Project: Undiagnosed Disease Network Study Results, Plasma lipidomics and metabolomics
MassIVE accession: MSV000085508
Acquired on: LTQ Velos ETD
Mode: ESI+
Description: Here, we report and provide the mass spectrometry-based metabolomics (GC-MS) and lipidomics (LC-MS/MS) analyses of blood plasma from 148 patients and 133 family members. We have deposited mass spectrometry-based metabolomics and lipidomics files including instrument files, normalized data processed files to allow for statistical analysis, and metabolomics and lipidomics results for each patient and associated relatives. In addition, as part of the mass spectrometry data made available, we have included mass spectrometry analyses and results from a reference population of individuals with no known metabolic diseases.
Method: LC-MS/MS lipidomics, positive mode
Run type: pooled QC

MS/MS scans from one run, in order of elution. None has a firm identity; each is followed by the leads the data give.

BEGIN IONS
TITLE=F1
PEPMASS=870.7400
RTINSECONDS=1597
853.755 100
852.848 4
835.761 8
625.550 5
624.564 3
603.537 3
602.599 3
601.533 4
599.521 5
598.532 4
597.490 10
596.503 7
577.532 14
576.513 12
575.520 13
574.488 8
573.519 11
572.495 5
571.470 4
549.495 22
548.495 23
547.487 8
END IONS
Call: Tentative composition C55H98NO6+. What was isolated is the M+2 isotope of that ion.

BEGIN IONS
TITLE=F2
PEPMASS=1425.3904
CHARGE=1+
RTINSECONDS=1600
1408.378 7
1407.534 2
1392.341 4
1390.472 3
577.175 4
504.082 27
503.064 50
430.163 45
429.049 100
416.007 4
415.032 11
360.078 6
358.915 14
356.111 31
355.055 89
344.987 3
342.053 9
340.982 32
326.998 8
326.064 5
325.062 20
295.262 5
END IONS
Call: Reads as siloxane background ion. This scan alone may not settle the call. Estimated probability 0.93.

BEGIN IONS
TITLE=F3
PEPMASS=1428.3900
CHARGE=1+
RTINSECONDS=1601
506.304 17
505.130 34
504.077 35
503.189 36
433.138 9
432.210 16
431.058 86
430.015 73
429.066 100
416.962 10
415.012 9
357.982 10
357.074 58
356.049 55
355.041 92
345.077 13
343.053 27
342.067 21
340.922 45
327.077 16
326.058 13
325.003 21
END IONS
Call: Reads as siloxane background ion. This scan alone may not settle the call. Estimated probability 0.91.

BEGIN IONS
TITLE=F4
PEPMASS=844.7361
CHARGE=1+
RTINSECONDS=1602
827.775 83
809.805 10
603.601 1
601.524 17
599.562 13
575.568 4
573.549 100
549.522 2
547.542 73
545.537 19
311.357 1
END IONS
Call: Ion formula C53H98NO6+; adduct and structure open. This scan alone may not settle the call.

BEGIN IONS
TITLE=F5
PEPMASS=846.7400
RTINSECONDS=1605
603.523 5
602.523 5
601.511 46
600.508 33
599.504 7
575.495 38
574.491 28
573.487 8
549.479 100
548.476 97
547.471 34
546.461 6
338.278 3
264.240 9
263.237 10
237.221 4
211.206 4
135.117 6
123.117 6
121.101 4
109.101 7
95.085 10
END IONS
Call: Small ions: 135.117 C10H15+, 123.117 C9H15+, 109.101 C8H13+, 95.085 C7H11+. No confident formula. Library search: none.

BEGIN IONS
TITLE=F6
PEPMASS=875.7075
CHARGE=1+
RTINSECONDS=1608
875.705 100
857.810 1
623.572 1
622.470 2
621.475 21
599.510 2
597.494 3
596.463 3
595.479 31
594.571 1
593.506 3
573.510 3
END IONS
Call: Ion formula C55H96NaO6+; adduct and structure open. Another ion of the same compound would help confirm this.

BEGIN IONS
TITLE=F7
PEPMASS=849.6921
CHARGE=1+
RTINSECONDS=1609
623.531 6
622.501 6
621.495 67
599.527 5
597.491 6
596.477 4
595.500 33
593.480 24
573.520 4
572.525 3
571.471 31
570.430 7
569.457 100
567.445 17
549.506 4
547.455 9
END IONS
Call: Ion formula C53H94NaO6+; adduct and structure open. This scan alone may not settle the call.

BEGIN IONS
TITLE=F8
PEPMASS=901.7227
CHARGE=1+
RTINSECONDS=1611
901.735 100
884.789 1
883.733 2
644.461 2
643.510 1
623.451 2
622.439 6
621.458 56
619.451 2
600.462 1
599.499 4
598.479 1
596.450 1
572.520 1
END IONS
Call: Ion formula C57H98NaO6+; adduct and structure open. This scan alone may not settle the call.

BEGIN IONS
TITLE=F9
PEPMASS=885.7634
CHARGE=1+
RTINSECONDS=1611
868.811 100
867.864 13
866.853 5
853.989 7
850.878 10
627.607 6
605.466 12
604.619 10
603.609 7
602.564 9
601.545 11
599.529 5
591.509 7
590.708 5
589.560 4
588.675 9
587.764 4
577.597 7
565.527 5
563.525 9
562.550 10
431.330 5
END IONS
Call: Tentative composition C55H101N2O6+. Another ion of the same compound would help confirm this.

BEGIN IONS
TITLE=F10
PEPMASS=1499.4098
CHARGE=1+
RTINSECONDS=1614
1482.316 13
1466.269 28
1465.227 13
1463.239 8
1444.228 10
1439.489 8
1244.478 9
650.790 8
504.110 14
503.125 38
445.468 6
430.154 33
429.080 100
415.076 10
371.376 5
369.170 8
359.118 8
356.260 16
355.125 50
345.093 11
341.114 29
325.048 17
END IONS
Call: Reads as siloxane background ion. This scan alone may not settle the call. Estimated probability 0.93.

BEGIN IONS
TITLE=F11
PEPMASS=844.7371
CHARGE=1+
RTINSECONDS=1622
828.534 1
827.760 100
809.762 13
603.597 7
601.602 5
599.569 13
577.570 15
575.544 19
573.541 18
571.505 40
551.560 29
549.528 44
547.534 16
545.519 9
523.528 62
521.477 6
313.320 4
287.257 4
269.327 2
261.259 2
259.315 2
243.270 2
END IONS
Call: Tentative composition C53H98NO6+.

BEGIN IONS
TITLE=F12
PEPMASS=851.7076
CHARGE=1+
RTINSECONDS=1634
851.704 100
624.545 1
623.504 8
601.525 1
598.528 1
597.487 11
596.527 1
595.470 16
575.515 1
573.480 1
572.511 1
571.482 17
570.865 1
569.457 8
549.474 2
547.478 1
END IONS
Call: Tentative composition C53H96NaO6+. Likely class: Glycerolipids. This scan alone may not settle the call. Estimated probability 0.87.
Peaks: m/z 569.457 C37H61O4+ | m/z 575.515 C39H68NaO+ | m/z 595.470 C37H64NaO4+ | m/z 851.704 C53H96NaO6+ precursor

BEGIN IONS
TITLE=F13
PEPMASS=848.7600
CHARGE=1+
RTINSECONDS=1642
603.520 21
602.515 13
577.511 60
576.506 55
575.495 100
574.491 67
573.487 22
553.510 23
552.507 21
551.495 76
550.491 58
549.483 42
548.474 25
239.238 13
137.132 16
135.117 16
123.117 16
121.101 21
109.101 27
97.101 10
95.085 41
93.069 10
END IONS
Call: Ion formula C53H100NO6+; adduct and structure open. What was isolated is the M+2 isotope of that ion.

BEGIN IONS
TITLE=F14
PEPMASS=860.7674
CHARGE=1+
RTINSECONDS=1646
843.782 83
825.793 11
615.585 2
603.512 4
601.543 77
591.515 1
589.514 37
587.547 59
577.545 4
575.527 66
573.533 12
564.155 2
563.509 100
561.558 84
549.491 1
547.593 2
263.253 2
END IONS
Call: Ion formula C54H102NO6+; adduct and structure open. Likely class: Glycerolipids. This scan alone may not settle the call. Estimated probability 0.98.
Peaks: m/z 561.558 C38H73O2+ | m/z 575.527 C37H69NO3+• | m/z 601.543 C39H71NO3+•

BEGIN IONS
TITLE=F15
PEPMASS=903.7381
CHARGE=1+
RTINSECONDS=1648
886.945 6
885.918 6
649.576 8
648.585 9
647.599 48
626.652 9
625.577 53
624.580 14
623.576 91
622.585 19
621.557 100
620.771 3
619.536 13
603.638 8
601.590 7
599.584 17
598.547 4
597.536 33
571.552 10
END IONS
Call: Tentative composition C57H100NaO6+.
Peaks: m/z 621.557 C41H74NaO2+ | m/z 625.577 C39H77O5+ | m/z 647.599 C42H79O4+

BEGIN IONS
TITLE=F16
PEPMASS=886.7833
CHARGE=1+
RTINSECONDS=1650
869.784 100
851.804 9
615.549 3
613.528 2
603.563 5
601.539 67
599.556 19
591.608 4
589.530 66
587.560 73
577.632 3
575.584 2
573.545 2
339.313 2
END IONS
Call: Ion formula C56H104NO6+; adduct and structure open. Likely class: Glycerolipids. This scan alone may not settle the call. Estimated probability 0.92.
Peaks: m/z 587.560 C36H75O5+ | m/z 601.539 C36H73O6+ | m/z 869.784 C56H103NO5+•

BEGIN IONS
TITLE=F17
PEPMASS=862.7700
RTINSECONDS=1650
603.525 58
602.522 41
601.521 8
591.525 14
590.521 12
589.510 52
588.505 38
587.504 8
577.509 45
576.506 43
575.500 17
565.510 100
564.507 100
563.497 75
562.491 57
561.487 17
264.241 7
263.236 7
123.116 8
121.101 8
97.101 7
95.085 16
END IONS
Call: Small ions: 123.116 C9H15+, 121.101 C9H13+, 97.101 C7H13+, 95.085 C7H11+. No confident formula. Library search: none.

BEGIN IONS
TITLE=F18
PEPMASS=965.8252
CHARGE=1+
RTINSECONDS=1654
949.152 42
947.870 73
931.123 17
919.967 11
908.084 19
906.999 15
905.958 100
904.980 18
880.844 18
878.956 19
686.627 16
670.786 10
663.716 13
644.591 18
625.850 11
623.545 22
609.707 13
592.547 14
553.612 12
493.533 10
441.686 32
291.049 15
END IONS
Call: Tentative composition C61H109N2O6+. Another ion of the same compound would help confirm this. Much of the strong signal is not assigned to this ion.

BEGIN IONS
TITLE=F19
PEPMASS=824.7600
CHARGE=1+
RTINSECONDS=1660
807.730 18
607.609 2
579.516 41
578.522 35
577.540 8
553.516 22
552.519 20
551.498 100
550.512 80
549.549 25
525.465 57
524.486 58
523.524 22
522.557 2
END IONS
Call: Tentative composition C51H100NO6+. What was isolated is the M+2 isotope of that ion.

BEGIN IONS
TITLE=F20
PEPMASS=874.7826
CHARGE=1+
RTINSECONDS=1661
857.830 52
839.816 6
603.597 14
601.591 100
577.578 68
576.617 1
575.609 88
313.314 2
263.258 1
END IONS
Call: Ion formula C55H104NO6+; adduct and structure open. Likely class: Glycerolipids. This scan alone may not settle the call. Estimated probability 0.98.
Peaks: m/z 601.591 C41H77O2+

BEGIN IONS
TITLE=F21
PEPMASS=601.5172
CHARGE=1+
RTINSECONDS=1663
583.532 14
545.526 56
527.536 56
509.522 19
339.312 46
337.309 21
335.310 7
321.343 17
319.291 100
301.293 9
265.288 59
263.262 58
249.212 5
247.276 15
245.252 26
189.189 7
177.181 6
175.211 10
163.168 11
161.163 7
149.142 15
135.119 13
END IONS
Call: Tentative composition C39H69O4+. This scan alone may not settle the call.

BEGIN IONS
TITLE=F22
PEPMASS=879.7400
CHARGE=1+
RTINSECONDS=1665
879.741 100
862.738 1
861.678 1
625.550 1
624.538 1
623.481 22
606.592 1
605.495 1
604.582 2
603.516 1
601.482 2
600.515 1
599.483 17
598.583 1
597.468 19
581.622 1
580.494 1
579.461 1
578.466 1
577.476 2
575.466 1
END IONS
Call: Ion formula C55H100NaO6+; adduct and structure open. This scan alone may not settle the call.
